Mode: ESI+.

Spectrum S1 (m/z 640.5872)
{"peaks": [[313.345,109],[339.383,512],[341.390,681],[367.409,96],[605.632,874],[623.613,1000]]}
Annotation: Tentative composition C39H78NO5+. Much of the strong signal is not assigned to this ion. Elutes at 24.5 min.

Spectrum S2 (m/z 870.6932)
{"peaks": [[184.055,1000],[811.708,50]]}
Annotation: Composition C50H97NO8P+; not identified further. A better scan would help confirm this. Much of the strong signal is not assigned to this ion. Elutes at 24.3 min.

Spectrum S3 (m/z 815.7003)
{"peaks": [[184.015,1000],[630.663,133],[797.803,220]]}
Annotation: Likely the lipid SM 42:1;O2 (C47H96N2O6P, [M]+). (p = 0.78). Elutes at 24.7 min.
Peak assignments: 184.015 = C7H7NO3P+

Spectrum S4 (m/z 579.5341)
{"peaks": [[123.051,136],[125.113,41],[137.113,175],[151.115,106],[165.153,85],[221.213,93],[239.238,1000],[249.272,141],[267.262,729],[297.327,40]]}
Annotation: Composition C37H71O4+; not identified further. A better scan would help confirm this. Elutes at 24.4 min.

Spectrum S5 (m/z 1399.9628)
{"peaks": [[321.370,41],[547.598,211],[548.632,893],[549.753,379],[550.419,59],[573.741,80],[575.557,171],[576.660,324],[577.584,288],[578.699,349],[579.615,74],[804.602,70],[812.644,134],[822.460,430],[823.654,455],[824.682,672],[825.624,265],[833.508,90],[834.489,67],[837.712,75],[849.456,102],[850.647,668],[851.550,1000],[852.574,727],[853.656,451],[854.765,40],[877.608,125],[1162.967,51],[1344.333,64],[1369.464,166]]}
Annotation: Tentative composition C77H141O17P2+. Another ion of the same compound would help confirm this. Much of the strong signal is not assigned to this ion. Elutes at 24.7 min.

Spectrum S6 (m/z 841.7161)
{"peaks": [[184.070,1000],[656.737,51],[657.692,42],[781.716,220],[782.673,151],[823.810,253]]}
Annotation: Tentative composition C49H98N2O6P+. Another ion of the same compound would help confirm this. Elutes at 24.4 min.

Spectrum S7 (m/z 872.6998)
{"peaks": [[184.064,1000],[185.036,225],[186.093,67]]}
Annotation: Tentatively the lipid PC 42:2 (C50H97NO8P, [M]+). The selected precursor is its M+2 isotope peak. (p = 0.62). Elutes at 24.4 min.

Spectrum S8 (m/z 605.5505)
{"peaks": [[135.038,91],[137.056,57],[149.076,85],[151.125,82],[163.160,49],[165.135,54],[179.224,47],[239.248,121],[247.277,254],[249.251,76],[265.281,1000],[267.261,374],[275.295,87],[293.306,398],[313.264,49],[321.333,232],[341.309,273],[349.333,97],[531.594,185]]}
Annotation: Tentative composition C39H73O4+. Much of the strong signal is not assigned to this ion. Elutes at 24.5 min.

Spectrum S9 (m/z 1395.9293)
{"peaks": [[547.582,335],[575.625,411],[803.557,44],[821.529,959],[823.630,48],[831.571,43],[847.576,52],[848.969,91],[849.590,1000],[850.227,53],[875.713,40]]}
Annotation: Tentative composition C75H138NaO17P2+. A better scan would help confirm this. Much of the strong signal is not assigned to this ion. Elutes at 24.7 min.

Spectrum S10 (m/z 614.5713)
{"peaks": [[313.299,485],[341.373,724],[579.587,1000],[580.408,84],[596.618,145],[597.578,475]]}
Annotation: Tentative composition C37H76NO5+. A better scan would help confirm this. Much of the strong signal is not assigned to this ion. Elutes at 24.5 min.

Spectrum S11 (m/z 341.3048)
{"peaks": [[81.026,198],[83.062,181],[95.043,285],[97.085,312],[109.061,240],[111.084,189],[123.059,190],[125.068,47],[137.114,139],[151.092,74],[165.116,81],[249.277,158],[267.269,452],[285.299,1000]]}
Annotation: Tentative composition C21H41O3+. Much of the strong signal is not assigned to this ion. Elutes at 24.5 min.

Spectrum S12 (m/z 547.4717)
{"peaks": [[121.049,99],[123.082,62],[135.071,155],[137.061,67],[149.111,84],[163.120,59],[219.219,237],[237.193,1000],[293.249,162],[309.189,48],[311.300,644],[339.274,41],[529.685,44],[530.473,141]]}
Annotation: Tentative composition C35H63O4+. A better scan would help confirm this. Much of the strong signal is not assigned to this ion. Elutes at 24.3 min.

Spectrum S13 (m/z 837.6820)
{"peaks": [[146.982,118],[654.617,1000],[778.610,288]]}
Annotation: Likely the lipid SM 42:1;O2 (C47H95N2O6P, [M+Na]+). (p = 0.83). Elutes at 24.5 min.
Peak assignments: 146.982 = C2H5NaO4P+; 778.610 = C44H86NNaO6P+ (C3H9N lost)

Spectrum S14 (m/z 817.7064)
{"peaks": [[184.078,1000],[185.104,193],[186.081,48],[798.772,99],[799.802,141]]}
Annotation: Tentative composition C47H96N2O6P+. The selected precursor is its M+2 isotope peak. Elutes at 24.7 min.

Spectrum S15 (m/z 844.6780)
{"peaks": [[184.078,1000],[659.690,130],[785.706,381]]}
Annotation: Composition C48H95NO8P+; not identified further. Much of the strong signal is not assigned to this ion. Elutes at 24.3 min.

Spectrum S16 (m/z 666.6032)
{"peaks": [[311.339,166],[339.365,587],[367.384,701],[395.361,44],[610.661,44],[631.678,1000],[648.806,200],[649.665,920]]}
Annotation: Composition C41H80NO5+; not identified further. A better scan would help confirm this. Much of the strong signal is not assigned to this ion. Elutes at 24.6 min.

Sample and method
Source: Homo sapiens
MS platform: LTQ Orbitrap Velos
This injection: dose: 30 uM; strain: Huh7 cell line; material: cultured cells (lipid extract); method: positive ion mode lipidomics, LC-MS/MS; time: 72 h
Data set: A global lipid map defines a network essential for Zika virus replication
